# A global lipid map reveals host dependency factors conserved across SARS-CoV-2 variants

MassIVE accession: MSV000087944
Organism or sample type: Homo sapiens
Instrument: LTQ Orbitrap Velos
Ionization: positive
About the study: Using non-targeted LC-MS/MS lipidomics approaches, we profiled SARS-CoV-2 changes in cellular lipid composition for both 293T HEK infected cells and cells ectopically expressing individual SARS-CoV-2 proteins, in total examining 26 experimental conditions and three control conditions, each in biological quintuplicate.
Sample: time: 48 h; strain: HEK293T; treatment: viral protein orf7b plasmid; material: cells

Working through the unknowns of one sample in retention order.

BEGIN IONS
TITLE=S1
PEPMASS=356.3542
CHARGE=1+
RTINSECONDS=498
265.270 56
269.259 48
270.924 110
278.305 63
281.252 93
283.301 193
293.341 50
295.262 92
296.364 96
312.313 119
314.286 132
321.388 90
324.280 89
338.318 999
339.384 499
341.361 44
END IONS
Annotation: Ion formula probably C22H46NO2+.

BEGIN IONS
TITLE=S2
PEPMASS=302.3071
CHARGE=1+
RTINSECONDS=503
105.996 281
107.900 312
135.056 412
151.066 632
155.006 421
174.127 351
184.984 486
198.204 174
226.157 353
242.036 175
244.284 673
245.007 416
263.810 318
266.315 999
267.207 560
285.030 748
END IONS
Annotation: The ion is C18H40NO2+. Much of the strong signal is not assigned to this ion.

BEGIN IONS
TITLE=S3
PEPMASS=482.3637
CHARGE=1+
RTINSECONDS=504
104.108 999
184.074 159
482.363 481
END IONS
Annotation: Fragments: 184.074 C5H15NO4P+, 104.108 C5H14NO+. Likely the lipid LPC O-16:0 (C24H52NO6P, [M+H]+). Estimated probability 0.84.

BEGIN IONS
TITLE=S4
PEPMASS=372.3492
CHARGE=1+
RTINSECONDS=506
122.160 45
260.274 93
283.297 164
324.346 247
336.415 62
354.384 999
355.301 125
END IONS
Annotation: Ion formula probably C22H46NO3+. Much of the strong signal is not assigned to this ion.

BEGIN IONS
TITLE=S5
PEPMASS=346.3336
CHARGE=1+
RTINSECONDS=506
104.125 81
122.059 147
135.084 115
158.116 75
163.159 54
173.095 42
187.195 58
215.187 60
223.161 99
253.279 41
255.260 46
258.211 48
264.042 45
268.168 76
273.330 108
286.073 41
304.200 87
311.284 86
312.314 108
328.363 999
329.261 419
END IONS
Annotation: Ion formula probably C20H44NO3+. Much of the strong signal is not assigned to this ion.

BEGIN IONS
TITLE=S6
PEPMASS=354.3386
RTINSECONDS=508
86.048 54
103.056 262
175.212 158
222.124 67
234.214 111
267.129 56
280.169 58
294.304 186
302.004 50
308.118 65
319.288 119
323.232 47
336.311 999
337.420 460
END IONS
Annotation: Ion formula probably C22H44NO2+. Much of the strong signal is not assigned to this ion.

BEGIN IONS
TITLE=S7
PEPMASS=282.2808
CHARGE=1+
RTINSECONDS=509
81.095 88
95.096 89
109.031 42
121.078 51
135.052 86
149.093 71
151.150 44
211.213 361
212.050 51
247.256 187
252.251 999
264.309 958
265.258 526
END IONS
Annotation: Ion formula probably C18H36NO+. Much of the strong signal is not assigned to this ion.

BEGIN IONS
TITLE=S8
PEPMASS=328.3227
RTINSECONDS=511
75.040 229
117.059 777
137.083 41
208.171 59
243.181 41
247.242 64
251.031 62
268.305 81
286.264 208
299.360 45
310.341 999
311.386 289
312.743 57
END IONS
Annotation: Ion formula probably C20H42NO2+. Much of the strong signal is not assigned to this ion.

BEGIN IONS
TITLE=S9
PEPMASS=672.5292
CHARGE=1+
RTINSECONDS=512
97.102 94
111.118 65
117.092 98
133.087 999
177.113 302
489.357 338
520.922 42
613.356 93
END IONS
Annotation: Tentatively CCCCCCCCCCCCCCOCCOCCOCCOCCOCCOCCOCCOCCOCCOCCO or a related isomer (C34H70O11, [M+NH4]+). Likely class: Organooxygen compounds. Estimated probability 0.51.
Possible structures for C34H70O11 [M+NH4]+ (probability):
  0.51 CCCCCCCCCCCCCCOCCOCCOCCOCCOCCOCCOCCOCCOCCOCCO
  0.49 other

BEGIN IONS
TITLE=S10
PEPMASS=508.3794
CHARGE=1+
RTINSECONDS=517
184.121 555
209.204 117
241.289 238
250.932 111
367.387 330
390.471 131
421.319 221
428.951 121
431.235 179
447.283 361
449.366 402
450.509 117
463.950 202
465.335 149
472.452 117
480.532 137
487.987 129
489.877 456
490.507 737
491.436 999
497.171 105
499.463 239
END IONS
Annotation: Ion formula probably C26H55NO6P+. A better scan would help confirm this. Much of the strong signal is not assigned to this ion.

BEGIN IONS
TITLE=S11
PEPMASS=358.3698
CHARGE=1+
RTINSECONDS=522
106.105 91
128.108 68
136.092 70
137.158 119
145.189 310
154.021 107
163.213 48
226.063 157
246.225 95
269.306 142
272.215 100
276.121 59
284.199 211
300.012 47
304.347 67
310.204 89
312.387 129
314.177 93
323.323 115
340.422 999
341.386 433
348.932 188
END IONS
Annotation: Ion formula probably C22H48NO2+. Much of the strong signal is not assigned to this ion.

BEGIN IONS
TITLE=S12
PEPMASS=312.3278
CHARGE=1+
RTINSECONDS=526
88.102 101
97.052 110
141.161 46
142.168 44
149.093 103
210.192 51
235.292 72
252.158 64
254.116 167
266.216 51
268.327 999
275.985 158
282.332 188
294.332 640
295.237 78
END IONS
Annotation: Ion formula probably C20H42NO+. Another ion of the same compound would help confirm this. Much of the strong signal is not assigned to this ion.

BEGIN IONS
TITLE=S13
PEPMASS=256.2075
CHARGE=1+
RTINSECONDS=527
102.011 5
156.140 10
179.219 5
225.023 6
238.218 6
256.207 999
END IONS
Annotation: Ion formula probably C18H26N+.

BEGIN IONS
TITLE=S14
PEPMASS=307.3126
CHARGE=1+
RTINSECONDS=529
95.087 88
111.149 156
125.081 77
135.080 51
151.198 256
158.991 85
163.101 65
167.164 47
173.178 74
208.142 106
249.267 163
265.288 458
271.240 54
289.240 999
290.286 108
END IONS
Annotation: Mass differences fit NH3 to 290.286. Ion formula probably C20H39N2+. A better scan would help confirm this. Much of the strong signal is not assigned to this ion.

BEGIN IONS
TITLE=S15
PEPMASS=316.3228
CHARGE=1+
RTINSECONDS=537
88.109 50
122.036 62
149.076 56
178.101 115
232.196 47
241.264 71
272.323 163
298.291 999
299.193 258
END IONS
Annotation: Ion formula probably C19H42NO2+. Much of the strong signal is not assigned to this ion.
